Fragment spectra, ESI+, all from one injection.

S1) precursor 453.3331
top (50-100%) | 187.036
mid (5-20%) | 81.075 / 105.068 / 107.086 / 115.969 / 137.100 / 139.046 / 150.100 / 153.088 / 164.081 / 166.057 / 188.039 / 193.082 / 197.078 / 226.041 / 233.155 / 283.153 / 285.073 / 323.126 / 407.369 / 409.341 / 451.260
Tentative composition C28H46NaO3+. This ion alone may not settle the call. Confidence 0.74. Observed at 11.0 min.
Peaks:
- 107.086: C8H11+
- 153.088: C7H14NaO2+
- 187.036: C9H8NaO3+
- 193.082: C9H14NaO3+
- 233.155: C15H21O2+
- 409.341: C27H46NaO+

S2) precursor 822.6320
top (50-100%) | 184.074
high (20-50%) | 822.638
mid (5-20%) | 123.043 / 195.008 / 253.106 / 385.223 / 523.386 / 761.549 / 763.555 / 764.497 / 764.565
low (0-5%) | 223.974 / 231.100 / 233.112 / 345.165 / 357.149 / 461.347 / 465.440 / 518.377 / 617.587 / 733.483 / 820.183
Tentatively the lipid PC O-40:5 (C48H88NO7P, [M+H]+). Confidence 0.57. Observed at 10.7 min.
Peaks:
- 123.043: C7H7O2+
- 518.377: C31H53NO3P+
- 617.587: C41H77O3+
- 763.555: C45H80O7P+
- 822.638: C48H89NO7P+ (precursor)

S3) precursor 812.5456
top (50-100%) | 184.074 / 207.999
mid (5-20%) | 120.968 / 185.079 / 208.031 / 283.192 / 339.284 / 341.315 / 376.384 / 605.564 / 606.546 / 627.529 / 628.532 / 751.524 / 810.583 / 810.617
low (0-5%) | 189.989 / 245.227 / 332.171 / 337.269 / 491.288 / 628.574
Tentatively the lipid PS 38:4 (C44H78NO10P, [M+H]+). Confidence 0.55. Observed at 11.0 min.
Peaks:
- 120.968: C2H2O4P+
- 189.989: C5H5NO5P+
- 207.999: C5H7NO6P+
- 245.227: C18H29+
- 332.171: C15H26NO7+
- 491.288: C28H44O5P+
- 605.564: C43H73O+
- 606.546: C38H72NO4+
- 628.532: C40H70NO4+
- 751.524: C43H76O8P+

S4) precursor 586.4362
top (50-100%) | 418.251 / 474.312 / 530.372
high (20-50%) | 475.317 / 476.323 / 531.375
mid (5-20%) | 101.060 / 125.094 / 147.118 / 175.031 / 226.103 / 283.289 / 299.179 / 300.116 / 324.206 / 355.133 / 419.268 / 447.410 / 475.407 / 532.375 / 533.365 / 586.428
Likely formula C36H60NO3P ([M+H]+, ion C36H61NO3P+). A better scan would help confirm this. Confidence 0.77. Observed at 11.8 min.
Ranked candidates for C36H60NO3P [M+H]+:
- CCCCN(CCCC)P(=O)(Oc1ccc(C(C)(C)C)cc1C(C)(C)C)Oc1ccc(C(C)(C)C)cc1C(C)(C)C (in silico): 0.09
- CC(C)(C)c1cc(C(C)(C)C)c(OP(N)(=O)Oc2c(C(C)(C)C)cc(C(C)(C)C)cc2C(C)(C)C)c(C(C)(C)C)c1 (in silico): 0.03
- other: 0.88
Peaks:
- 299.179: C23H23+
- 418.251: C24H37NO3P+
- 419.268: C25H40O3P+
- 474.312: C28H45NO3P+
- 530.372: C32H53NO3P+

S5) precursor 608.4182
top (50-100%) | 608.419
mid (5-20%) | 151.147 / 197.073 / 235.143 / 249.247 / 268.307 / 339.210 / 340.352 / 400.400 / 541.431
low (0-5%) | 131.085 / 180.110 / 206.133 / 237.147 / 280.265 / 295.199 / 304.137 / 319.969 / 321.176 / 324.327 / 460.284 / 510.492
Tentative composition C36H60NNaO3P+. This ion alone may not settle the call. Observed at 11.8 min.

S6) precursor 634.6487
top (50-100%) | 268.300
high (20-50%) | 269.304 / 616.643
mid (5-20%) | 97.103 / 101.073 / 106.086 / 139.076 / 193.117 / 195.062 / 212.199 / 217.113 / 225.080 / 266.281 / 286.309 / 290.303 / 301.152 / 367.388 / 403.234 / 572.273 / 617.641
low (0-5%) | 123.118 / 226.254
Likely formula C42H83NO2 ([M+H]+, ion C42H84NO2+). Confidence 0.90. Observed at 10.6 min.
Ranked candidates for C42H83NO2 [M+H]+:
- N-[(2S,3R)-3-hydroxyoctadecan-2-yl]tetracos-15-enamide, CCCCCCCCC=CCCCCCCCCCCCCCC(=O)NC(C)C(O)CCCCCCCCCCCCCCC: 0.11
- CCCCCCCCC=CCCCCCCCCCCCCCC(=O)NCCCCCCCCCCCCCCCCCCO (in silico): 0.06
- other: 0.83
Peaks:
- 106.086: C4H12NO2+
- 123.118: C9H15+
- 139.076: C8H11O2+
- 212.199: C13H26NO+
- 226.254: C15H32N+
- 266.281: C18H36N+
- 268.300: C18H38N+
- 286.309: C18H40NO+
- 616.643: C42H82NO+

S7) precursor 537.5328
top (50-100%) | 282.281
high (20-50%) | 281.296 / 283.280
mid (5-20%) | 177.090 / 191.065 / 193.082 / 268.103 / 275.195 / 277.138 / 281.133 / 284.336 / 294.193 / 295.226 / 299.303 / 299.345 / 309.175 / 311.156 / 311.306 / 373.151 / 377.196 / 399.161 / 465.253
Tentative composition C34H69N2O2+. Confidence 0.54. Observed at 10.7 min.
Ranked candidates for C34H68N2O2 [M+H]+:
- N-[2-(hexadecanoylamino)ethyl]hexadecanamide, CCCCCCCCCCCCCCCC(=O)NCCNC(=O)CCCCCCCCCCCCCCC: 0.29
- other: 0.71
Peaks:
- 281.296: C18H37N2+
- 282.281: C18H36NO+
- 299.303: C18H39N2O+
- 311.306: C19H39N2O+

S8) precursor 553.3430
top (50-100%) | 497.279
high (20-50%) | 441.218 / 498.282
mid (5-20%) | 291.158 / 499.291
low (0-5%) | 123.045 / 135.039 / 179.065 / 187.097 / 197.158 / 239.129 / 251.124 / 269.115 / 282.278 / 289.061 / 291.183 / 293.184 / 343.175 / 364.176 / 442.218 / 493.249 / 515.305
Likely formula C32H51O4P ([M+Na]+, ion C32H51NaO4P+). This ion alone may not settle the call. Confidence 0.75. Observed at 10.6 min.
Peaks:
- 441.218: C24H35NaO4P+
- 497.279: C28H43NaO4P+

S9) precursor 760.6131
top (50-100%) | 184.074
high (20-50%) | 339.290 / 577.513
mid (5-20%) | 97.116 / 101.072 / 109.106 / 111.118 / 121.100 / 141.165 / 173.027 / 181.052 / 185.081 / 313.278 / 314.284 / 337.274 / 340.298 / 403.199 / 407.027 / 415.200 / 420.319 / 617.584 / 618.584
By mass alone: 141.165 C10H21+, 111.118 C8H15+. No formula scored well. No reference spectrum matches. Observed at 10.5 min.

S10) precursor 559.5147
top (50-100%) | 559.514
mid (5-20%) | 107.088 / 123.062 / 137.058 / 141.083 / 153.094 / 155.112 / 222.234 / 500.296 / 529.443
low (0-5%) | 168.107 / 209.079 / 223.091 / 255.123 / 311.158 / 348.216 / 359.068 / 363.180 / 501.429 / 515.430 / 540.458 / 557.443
Composition C34H68N2NaO2+; not identified further. This ion alone may not settle the call. Observed at 10.6 min.

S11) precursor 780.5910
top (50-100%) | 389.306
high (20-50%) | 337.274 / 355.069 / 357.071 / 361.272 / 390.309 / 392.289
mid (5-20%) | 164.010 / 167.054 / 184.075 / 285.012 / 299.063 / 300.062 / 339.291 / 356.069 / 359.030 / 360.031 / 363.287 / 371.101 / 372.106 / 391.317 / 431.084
Tentative composition C45H83NO7P+. Confidence 0.74. Observed at 10.7 min.
Peaks:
- 164.010: C4H7NO4P+
- 337.274: C21H37O3+
- 361.272: C23H37O3+
- 363.287: C23H39O3+
- 389.306: C25H41O3+
- 391.317: C25H43O3+
- 392.289: C20H43NO4P+

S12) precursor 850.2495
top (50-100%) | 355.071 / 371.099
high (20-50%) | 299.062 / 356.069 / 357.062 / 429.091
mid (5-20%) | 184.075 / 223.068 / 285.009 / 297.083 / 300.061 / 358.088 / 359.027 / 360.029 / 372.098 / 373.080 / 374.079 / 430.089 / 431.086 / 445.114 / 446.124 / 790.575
Likely siloxane background ion. Confidence 0.95. Observed at 11.4 min.

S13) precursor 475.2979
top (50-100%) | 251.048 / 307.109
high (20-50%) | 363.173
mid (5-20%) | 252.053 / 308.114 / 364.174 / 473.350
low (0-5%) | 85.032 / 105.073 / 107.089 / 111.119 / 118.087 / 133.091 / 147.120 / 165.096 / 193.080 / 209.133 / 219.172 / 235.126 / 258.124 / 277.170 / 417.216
Tentative composition C28H44O4P+. Observed at 10.6 min.

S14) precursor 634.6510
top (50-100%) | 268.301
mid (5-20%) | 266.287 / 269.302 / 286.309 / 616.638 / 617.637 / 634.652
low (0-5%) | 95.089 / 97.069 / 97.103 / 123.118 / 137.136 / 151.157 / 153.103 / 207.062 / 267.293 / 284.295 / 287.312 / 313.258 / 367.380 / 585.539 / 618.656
Likely formula C42H83NO2 ([M+H]+, ion C42H84NO2+). Confidence 0.90. Observed at 10.7 min.
Ranked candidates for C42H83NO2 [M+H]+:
- N-[(2S,3R)-3-hydroxyoctadecan-2-yl]tetracos-15-enamide, CCCCCCCCC=CCCCCCCCCCCCCCC(=O)NC(C)C(O)CCCCCCCCCCCCCCC: 0.11
- CCCCCCCCC=CCCCCCCCCCCCCCC(=O)NCCCCCCCCCCCCCCCCCCO (in silico): 0.06
- other: 0.83
Peaks:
- 123.118: C9H15+
- 268.301: C18H38N+
- 286.309: C18H40NO+
- 616.638: C42H82NO+
- 634.652: C42H84NO2+ (precursor)

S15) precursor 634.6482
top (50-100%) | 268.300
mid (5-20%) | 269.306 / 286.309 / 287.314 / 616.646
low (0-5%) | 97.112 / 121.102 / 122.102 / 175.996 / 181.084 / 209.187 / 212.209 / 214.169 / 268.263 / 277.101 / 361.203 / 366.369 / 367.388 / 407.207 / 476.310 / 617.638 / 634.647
Composition C42H84NO2+; not identified further. A better scan would help confirm this. Confidence 0.94. Observed at 10.7 min.
Peaks:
- 268.300: C18H38N+
- 286.309: C18H40NO+
- 634.647: C42H84NO2+ (precursor)

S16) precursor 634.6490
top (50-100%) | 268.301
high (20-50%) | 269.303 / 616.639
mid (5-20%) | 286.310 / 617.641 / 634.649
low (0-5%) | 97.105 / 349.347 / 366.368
Likely formula C42H83NO2 ([M+H]+, ion C42H84NO2+). Confidence 0.95. Observed at 11.3 min.
Ranked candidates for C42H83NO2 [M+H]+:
- N-[(2S,3R)-3-hydroxyoctadecan-2-yl]tetracos-15-enamide, CCCCCCCCC=CCCCCCCCCCCCCCC(=O)NC(C)C(O)CCCCCCCCCCCCCCC: 0.11
- CCCCCCCCC=CCCCCCCCCCCCCCC(=O)NCCCCCCCCCCCCCCCCCCO (in silico): 0.06
- other: 0.83
Peaks:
- 268.301: C18H38N+
- 286.310: C18H40NO+
- 349.347: C24H45O+
- 616.639: C42H82NO+
- 634.649: C42H84NO2+ (precursor)

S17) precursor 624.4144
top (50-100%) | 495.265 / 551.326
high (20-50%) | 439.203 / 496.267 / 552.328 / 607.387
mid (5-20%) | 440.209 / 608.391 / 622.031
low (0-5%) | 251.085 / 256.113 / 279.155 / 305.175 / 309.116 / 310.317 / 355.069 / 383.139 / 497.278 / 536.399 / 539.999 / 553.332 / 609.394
Tentative composition C38H59NO4P+. Confidence 0.64. Observed at 11.6 min.
Ranked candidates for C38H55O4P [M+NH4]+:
- CC(C)(C)c1ccc(OP(=O)(Oc2ccc(C(C)(C)C)cc2C(C)(C)C)Oc2ccc(C(C)(C)C)cc2C(C)(C)C)cc1 (in silico): 0.17
- other: 0.83
Peaks:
- 383.139: C22H24O4P+
- 439.203: C26H32O4P+
- 495.265: C30H40O4P+
- 497.278: C30H42O4P+
- 551.326: C34H48O4P+
- 607.387: C38H56O4P+

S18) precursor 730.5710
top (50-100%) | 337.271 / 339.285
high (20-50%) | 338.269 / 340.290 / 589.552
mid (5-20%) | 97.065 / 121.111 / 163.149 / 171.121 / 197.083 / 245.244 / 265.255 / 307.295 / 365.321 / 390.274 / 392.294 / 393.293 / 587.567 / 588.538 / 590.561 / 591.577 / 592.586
Composition C41H81NO7P+; not identified further. Confidence 0.95. Observed at 11.7 min.
Peaks:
- 97.065: C6H9O+
- 337.271: C21H37O3+
- 338.269: C20H36NO3+
- 365.321: C27H41+
- 390.274: C20H41NO4P+
- 589.552: C39H73O3+
- 590.561: C35H77NO3P+

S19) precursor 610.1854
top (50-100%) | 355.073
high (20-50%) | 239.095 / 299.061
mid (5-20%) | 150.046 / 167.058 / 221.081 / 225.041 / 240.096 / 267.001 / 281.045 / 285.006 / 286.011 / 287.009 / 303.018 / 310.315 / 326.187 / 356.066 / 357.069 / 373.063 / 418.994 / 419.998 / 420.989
Likely siloxane background ion. A better scan would help confirm this. Confidence 0.93. Observed at 12.5 min.

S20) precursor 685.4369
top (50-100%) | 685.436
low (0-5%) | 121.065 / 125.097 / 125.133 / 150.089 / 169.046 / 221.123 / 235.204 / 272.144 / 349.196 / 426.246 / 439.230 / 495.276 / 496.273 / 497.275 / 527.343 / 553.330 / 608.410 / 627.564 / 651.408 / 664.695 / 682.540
Tentative composition C42H63NaO4P+. This ion alone may not settle the call. Observed at 12.9 min.

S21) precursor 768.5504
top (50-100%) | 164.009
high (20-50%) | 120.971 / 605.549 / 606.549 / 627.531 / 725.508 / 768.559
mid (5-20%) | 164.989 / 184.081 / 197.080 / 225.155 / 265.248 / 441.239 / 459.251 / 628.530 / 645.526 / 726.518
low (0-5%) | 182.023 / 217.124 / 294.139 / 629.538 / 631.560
Likely formula C41H80NO8P ([M+Na]+, ion C41H80NNaO8P+). Confidence 0.74. Observed at 12.7 min.
Peaks:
- 265.248: C16H34NaO+
- 441.239: C21H39NaO6P+
- 459.251: C23H40O7P+
- 627.531: C39H72NaO4+
- 631.560: C39H76NaO4+
- 725.508: C39H75NaO8P+

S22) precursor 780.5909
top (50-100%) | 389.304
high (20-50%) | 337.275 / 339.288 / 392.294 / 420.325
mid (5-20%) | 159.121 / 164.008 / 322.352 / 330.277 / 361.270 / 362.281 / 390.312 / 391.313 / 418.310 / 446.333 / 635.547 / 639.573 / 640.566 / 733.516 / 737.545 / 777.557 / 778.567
Likely the lipid PE O-40:5 (C45H82NO7P, [M+H]+). Confidence 0.79. Observed at 10.6 min.
Peaks:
- 330.277: C22H36NO+
- 337.275: C21H37O3+
- 339.288: C21H39O3+
- 361.270: C23H37O3+
- 389.304: C25H41O3+
- 639.573: C43H75O3+
- 640.566: C42H74NO3+
- 737.545: C43H78O7P+

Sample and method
Species: Homo sapiens
Mass spectrometer: maXis
Sample metadata: a blank or control run
Clinical group: cystic fibrosis
Method: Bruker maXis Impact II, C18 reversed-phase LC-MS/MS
Material: sputum
Extract: ethyl acetate and methanol
Data set: Longitudinal CF Sputum Samples
